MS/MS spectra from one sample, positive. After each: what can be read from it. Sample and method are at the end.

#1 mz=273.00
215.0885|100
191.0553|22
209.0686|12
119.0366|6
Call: Reads as inorganic or metal-containing ion. A better scan would help confirm this. Confidence 0.78. RT = 4.4 min

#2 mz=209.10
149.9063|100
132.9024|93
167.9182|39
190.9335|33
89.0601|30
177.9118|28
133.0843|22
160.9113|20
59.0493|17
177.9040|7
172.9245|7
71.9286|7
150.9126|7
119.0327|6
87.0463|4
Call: Reads as inorganic or metal-containing ion. Confidence 0.80. RT = 4.4 min

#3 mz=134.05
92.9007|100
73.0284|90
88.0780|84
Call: Reads as inorganic or metal-containing ion. A better scan would help confirm this. Confidence 0.78. RT = 4.4 min

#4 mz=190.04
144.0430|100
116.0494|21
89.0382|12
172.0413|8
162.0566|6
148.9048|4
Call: Reads as inorganic or metal-containing ion. A better scan would help confirm this. Confidence 0.78. RT = 4.4 min

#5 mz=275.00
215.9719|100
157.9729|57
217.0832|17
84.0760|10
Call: Reads as inorganic or metal-containing ion. A better scan would help confirm this. Confidence 0.78. RT = 4.4 min

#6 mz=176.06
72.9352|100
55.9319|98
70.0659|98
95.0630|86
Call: Reads as inorganic or metal-containing ion. A better scan would help confirm this. Confidence 0.78. RT = 4.4 min

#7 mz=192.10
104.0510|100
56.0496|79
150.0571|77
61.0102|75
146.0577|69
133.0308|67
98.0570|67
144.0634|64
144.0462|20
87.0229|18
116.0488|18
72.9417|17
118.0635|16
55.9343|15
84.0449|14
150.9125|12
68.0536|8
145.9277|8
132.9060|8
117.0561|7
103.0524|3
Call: Reads as inorganic or metal-containing ion. A better scan would help confirm this. Confidence 0.78. RT = 4.4 min

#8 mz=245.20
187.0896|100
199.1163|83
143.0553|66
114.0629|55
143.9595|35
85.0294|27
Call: Reads as inorganic or metal-containing ion. A better scan would help confirm this. Confidence 0.78. RT = 4.4 min

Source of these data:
Species: Mus musculus
Acquired on: ABI Sciex 5600 TripleTOF
Preparation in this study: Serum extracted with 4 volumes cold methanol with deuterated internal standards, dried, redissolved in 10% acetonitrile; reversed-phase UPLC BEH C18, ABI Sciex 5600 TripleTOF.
Genotype: Ahr knockout (Ahr-/-)
Material: serum
Treatment: none (chow diet)
Run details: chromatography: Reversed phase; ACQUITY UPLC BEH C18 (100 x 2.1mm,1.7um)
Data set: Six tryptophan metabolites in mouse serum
